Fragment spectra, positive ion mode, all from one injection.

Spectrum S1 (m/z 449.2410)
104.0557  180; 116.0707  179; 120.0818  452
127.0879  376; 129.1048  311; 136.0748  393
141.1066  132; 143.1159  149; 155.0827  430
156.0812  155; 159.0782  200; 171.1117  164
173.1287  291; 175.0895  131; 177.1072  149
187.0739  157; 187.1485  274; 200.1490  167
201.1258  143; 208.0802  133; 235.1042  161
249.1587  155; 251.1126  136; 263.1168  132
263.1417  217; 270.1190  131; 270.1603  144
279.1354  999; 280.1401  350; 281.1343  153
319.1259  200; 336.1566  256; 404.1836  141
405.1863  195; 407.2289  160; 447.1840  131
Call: Precursor loses C2H2O to 407.2289, C2H7N to 404.1836. Small ions: 116.0707 C5H10NO2+. Eluted at 185 s.

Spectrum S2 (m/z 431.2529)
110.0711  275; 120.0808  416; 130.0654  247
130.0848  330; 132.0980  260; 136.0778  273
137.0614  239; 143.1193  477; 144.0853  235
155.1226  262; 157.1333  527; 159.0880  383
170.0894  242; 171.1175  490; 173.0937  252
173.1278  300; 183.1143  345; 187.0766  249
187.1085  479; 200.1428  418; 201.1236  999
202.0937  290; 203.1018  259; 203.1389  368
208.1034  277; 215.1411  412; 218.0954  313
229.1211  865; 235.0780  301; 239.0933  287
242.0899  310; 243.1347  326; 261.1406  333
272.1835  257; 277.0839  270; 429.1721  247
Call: Small ions: 157.1333 C8H17N2O+, 120.0808 C8H10N+. Eluted at 189 s.

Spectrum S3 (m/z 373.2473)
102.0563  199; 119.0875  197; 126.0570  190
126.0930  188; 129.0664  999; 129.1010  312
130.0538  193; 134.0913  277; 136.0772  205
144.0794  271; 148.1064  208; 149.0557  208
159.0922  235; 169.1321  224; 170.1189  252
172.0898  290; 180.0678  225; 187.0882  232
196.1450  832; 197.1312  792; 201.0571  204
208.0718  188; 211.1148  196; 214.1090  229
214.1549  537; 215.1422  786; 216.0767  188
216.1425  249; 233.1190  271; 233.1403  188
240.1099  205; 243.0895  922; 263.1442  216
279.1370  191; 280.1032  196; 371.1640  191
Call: Small ions: 148.1064 C5H14N3O2+, 144.0794 C10H10N+. Eluted at 194 s.

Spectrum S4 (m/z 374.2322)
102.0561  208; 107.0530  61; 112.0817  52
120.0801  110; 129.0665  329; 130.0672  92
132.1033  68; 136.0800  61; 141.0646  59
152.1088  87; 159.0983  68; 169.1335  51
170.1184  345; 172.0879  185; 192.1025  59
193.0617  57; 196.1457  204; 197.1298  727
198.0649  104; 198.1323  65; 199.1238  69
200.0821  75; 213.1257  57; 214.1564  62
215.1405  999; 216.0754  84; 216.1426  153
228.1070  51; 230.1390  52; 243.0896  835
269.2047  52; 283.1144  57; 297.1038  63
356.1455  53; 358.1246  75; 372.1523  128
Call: Ion formula probably C22H32NO4+. This scan alone may not settle the call. Eluted at 197 s.

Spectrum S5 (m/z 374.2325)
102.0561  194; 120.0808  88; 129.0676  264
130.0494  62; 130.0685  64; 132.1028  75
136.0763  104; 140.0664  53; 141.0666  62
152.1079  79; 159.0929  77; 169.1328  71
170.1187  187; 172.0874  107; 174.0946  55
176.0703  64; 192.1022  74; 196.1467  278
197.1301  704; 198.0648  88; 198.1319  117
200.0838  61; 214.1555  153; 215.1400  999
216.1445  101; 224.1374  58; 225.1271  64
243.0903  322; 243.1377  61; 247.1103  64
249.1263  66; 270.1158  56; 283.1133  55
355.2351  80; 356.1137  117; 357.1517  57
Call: Ion formula probably C22H32NO4+. This scan alone may not settle the call. (p = 0.71). Eluted at 198 s.
Assigned peaks: 120.0808 = C8H10N+; 130.0494 = C5H8NO3+; 172.0874 = C12H12O+•; 176.0703 = C10H10NO2+; 197.1301 = C15H17+; 215.1400 = C15H19O+; 225.1271 = C16H17O+

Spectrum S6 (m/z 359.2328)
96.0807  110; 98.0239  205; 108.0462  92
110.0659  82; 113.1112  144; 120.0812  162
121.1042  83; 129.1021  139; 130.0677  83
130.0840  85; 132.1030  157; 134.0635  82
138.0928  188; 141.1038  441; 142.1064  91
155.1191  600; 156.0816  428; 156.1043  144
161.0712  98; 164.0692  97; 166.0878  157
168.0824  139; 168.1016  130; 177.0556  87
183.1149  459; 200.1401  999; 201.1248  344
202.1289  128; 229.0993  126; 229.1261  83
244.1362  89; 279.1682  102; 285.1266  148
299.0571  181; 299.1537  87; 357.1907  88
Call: Small ions: 168.1016 C9H14NO2+, 129.1021 C6H13N2O+, 98.0239 C4H4NO2+, 96.0807 C6H10N+. Eluted at 202 s.

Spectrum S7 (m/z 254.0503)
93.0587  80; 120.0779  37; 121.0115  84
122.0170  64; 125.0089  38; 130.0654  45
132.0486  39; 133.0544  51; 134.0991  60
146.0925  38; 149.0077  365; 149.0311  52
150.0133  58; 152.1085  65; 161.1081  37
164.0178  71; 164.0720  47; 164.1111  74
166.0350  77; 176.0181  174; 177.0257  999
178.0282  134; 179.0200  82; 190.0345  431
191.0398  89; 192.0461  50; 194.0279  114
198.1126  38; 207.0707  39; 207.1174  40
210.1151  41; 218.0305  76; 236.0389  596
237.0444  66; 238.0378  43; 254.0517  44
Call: Precursor loses H2O to 236.0389, CH2O2 + H2O to 190.0345. Eluted at 209 s.

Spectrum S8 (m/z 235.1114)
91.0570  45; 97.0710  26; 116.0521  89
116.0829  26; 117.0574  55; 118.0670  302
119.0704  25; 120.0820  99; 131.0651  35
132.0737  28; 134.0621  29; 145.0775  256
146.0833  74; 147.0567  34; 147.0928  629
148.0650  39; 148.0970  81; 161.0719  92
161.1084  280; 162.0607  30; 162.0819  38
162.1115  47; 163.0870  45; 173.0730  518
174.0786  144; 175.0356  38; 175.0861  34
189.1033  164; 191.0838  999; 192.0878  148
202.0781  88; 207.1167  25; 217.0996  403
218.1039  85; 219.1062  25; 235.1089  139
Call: Ion formula probably C17H15O+. This spectrum alone may not be enough to confirm it. Some main peaks are unassigned, so the spectrum may be mixed. Eluted at 227 s.

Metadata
The study covers: Homo sapiens, Rattus norvegicus
Acquired on: maXis
Preparation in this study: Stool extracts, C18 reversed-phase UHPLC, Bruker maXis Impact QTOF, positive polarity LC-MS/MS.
Sample metadata: method: C18 RP-UHPLC, positive mode, Bruker maXis Impact; material: stool
Study: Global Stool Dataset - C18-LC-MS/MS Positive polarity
